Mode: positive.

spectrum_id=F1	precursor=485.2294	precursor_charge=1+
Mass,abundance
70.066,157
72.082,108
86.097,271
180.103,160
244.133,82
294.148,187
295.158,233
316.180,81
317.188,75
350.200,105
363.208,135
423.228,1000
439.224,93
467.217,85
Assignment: Tentative composition C26H33N2O7+. Confidence 0.50. Retention time: 151 s.
Peaks: 70.066: C4H8N+ | 72.082: C4H10N+ | 86.097: C5H12N+ | 180.103: C10H14NO2+ | 294.148: C16H22O5+• | 295.158: C19H21NO2+• | 317.188: C18H25N2O3+ loss of C8H8O4 | 350.200: C22H26N2O2+• | 363.208: C23H27N2O2+ loss of C3H6O5 | 423.228: C25H31N2O4+ loss of CH2O3 | 439.224: C25H31N2O5+ loss of CH2O2

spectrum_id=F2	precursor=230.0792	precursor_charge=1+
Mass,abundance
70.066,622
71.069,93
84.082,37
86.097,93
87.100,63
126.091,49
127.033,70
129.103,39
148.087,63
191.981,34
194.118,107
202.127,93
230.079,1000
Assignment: Tentatively N-acetylphenylalanine, CC(=O)NC(Cc1ccccc1)C(=O)O (C11H13NO3, [M+Na]+). This spectrum alone may not be enough to confirm it. Confidence 0.57. Retention time: 154 s.
Peaks: 70.066: C4H8N+ loss of C7H5NaO3 | 84.082: C5H10N+ loss of C6H3NaO3 | 126.091: C7H12NO+ loss of C4HNaO2 | 230.079: C11H13NNaO3+ (precursor)
Possible structures for C11H13NO3 [M+Na]+ (probability): N-acetylphenylalanine, CC(=O)NC(Cc1ccccc1)C(=O)O, p=57% | none of these, p=43%

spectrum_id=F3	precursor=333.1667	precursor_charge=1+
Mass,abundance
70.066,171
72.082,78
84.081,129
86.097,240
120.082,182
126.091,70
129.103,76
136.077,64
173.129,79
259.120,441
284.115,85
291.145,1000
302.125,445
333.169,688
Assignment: Losses from the precursor: CH5N to 302.125. By mass alone: 173.129 C8H17N2O2+, 129.103 C6H13N2O+, 126.091 C7H12NO+, 120.082 C8H10N+, 86.097 C5H12N+, 84.081 C5H10N+, 72.082 C4H10N+, 70.066 C4H8N+. Commonly read as 120.082 (phenylalanine immonium), 86.097 (leucine or isoleucine immonium), 70.066 (proline immonium), though other structures fit. Tentative formulas, best first: C15H29N2O2S2+, score 0.22. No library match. Retention time: 158 s.

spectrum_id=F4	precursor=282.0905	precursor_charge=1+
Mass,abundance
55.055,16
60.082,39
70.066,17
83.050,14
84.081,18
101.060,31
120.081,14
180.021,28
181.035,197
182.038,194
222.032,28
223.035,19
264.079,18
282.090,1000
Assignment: By mass alone: 120.081 C8H10N+, 101.060 C5H9O2+, 84.081 C5H10N+, 83.050 C5H7O+, 70.066 C4H8N+, 60.082 C3H10N+, 55.055 C4H7+. Formula: undetermined. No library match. Retention time: 158 s.

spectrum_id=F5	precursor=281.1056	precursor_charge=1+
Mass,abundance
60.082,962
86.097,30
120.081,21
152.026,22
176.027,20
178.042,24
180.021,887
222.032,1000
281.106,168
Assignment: Ion C14H18ClN2O2+, likely [M]+ of C14H18ClN2O2; structure open. Confidence 0.84. Retention time: 153 s.
Peaks: 60.082: C3H10N+ | 180.021: C9H7ClNO+ loss of C5H11NO | 222.032: C11H9ClNO2+ loss of C3H9N | 281.106: C14H18ClN2O2+ (precursor)
Possible structures for C14H18ClN2O2 [M]+ (probability): C[N+](C)(C)C(Cc1c[nH]c2ccc(Cl)cc12)C(=O)O (in silico), p=7% | C[N+](C)(C)C(Cc1c[nH]c2c(Cl)cccc12)C(=O)O (in silico), p=5% | none of these, p=88%

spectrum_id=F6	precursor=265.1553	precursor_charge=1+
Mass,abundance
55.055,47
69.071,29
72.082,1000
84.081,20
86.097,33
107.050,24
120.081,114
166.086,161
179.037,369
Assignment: [M+H]+ of C14H20N2O3; probably Valylphenylalanine, CC(C)C(N)C(=O)NC(Cc1ccccc1)C(=O)O or a near isomer. Class: Carboxylic acids and derivatives. Confidence 0.84. Retention time: 156 s.
Peaks: 55.055: C4H7+ | 72.082: C4H10N+ loss of C10H11NO3 | 120.081: C8H10N+ loss of C6H11NO3 | 166.086: C9H12NO2+ loss of C5H9NO
Possible structures for C14H20N2O3 [M+H]+ (probability): Valylphenylalanine, CC(C)C(N)C(=O)NC(Cc1ccccc1)C(=O)O, p=37% | none of these, p=63%

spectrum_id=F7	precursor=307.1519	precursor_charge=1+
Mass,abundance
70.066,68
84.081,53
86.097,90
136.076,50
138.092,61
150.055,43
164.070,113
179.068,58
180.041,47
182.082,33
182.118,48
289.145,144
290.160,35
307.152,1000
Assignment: By mass alone: 138.092 C8H12NO+, 86.097 C5H12N+, 84.081 C5H10N+, 70.066 C4H8N+. Commonly read as 86.097 (leucine or isoleucine immonium), 84.081 (lysine or pipecolate immonium), 70.066 (proline immonium), though other structures fit. Formula: undetermined. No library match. Retention time: 158 s.

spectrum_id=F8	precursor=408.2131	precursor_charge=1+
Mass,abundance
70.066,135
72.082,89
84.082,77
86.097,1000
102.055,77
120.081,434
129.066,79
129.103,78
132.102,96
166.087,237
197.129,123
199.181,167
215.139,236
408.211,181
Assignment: Tentatively Glu-Ile-Phe, CCC(C)C(NC(=O)C(N)CCC(=O)O)C(=O)NC(Cc1ccccc1)C(=O)O or a related isomer (C20H29N3O6, [M+H]+). Class: Polypeptides. Confidence 0.52. Retention time: 158 s.
Peaks: 70.066: C4H8N+ | 72.082: C4H10N+ | 84.082: C5H10N+ | 86.097: C5H12N+ | 102.055: C4H8NO2+ | 120.081: C8H10N+ | 129.066: C5H9N2O2+ | 129.103: C6H13N2O+ | 132.102: C6H14NO2+ | 166.087: C9H12NO2+ | 197.129: C10H17N2O2+ | 199.181: C11H23N2O+ | 215.139: C10H19N2O3+ loss of C10H11NO3 | 408.211: C20H30N3O6+ (precursor)
Possible structures for C20H29N3O6 [M+H]+ (probability): Glu-Phe-Ile, CCC(C)C(NC(=O)C(Cc1ccccc1)NC(=O)C(N)CCC(=O)O)C(=O)O, p=10% | Glu-Ile-Phe, CCC(C)C(NC(=O)C(N)CCC(=O)O)C(=O)NC(Cc1ccccc1)C(=O)O, p=7% | none of these, p=83%

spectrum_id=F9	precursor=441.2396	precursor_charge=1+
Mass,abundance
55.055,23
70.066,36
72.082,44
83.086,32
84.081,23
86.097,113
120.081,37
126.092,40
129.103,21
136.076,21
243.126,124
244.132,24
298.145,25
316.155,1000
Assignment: By mass alone: 86.097 C5H12N+. Tentative formulas, best first: C25H33N2O5+, score 0.22. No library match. Retention time: 156 s.

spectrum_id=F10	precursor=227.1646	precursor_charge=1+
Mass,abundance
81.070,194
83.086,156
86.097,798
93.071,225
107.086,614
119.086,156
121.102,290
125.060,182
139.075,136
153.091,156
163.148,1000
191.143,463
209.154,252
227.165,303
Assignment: Losses from the precursor: H2O to 209.154, 2 H2O to 191.143, CH2O2 + H2O to 163.148. By mass alone: 163.148 C12H19+, 125.060 C7H9O2+, 121.102 C9H13+, 107.086 C8H11+, 93.071 C7H9+, 83.086 C6H11+, 81.070 C6H9+. Formula: undetermined. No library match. Retention time: 160 s.

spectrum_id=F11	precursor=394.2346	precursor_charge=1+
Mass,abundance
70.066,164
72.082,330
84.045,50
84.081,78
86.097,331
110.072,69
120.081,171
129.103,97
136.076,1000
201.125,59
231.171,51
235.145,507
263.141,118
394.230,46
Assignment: Ion C20H32N3O5+, likely [M+H]+ of C20H31N3O5; structure open. Confidence 0.97. Retention time: 155 s.
Peaks: 70.066: C4H8N+ | 72.082: C4H10N+ | 84.045: C4H6NO+ | 84.081: C5H10N+ | 86.097: C5H12N+ | 110.072: C5H8N3+ | 120.081: C8H10N+ | 129.103: C6H13N2O+ | 136.076: C8H10NO+ | 231.171: C11H23N2O3+ loss of C9H9NO2 | 235.145: C13H19N2O2+ loss of C7H13NO3 | 263.141: C14H19N2O3+ loss of C6H13NO2
Possible structures for C20H31N3O5 [M+H]+ (probability): Tyr-Val-Leu, CC(C)CC(NC(=O)C(NC(=O)C(N)Cc1ccc(O)cc1)C(C)C)C(=O)O, p=7% | Val-Tyr-Ile, CCC(C)C(NC(=O)C(Cc1ccc(O)cc1)NC(=O)C(N)C(C)C)C(=O)O, p=3% | none of these, p=90%

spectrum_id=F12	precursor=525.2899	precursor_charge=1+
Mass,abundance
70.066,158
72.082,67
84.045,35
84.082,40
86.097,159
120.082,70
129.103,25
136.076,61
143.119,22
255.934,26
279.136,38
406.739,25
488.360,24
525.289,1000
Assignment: By mass alone: 143.119 C7H15N2O+, 136.076 C8H10NO+, 129.103 C6H13N2O+, 120.082 C8H10N+, 86.097 C5H12N+, 84.082 C5H10N+, 84.045 C4H6NO+, 72.082 C4H10N+, 70.066 C4H8N+. Commonly read as 136.076 (tyrosine immonium), 120.082 (phenylalanine immonium), 86.097 (leucine or isoleucine immonium), though other structures fit. Formula: undetermined. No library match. Retention time: 160 s.

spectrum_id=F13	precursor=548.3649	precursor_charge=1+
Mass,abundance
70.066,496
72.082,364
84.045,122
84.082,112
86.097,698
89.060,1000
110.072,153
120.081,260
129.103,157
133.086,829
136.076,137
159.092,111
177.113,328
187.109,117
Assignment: Tentative composition C24H54NO12+. Confidence 0.66. Retention time: 160 s.
Peaks: 70.066: C4H8N+ | 72.082: C4H10N+ | 84.045: C4H6NO+ | 84.082: C5H10N+ | 86.097: C5H12N+ | 89.060: C4H9O2+ | 120.081: C8H10N+ | 133.086: C6H13O3+ | 136.076: C8H10NO+ | 177.113: C8H17O4+

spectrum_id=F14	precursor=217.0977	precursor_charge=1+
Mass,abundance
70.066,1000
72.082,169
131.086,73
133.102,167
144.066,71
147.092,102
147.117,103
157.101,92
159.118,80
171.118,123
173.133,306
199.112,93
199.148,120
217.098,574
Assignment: Tentative composition C12H13N2O2+. This ion alone may not settle the call. Confidence 0.88. Retention time: 161 s.
Peaks: 70.066: C4H8N+ loss of C8H5NO2 | 131.086: C10H11+ loss of C2H2N2O2 | 133.102: C10H13+ loss of C2N2O2 | 147.092: C9H11N2+ loss of C3H2O2 | 217.098: C12H13N2O2+ (precursor)

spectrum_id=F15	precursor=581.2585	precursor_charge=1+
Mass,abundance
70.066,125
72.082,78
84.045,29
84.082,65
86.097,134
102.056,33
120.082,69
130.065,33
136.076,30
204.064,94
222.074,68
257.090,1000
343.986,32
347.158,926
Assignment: By mass alone: 120.082 C8H10N+, 86.097 C5H12N+, 84.082 C5H10N+, 72.082 C4H10N+, 70.066 C4H8N+. Formula: undetermined. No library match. Retention time: 161 s.

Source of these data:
Source: Homo sapiens
Instrument: Q Exactive
Study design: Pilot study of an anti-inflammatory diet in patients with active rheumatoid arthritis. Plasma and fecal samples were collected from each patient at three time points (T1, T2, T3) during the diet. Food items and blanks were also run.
Clinical group: rheumatoid arthritis
Treatment: anti-inflammatory diet
Time: visit T3
Extract: methanol-water (1:1)
Method: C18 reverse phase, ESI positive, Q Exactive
Material: feces
Project: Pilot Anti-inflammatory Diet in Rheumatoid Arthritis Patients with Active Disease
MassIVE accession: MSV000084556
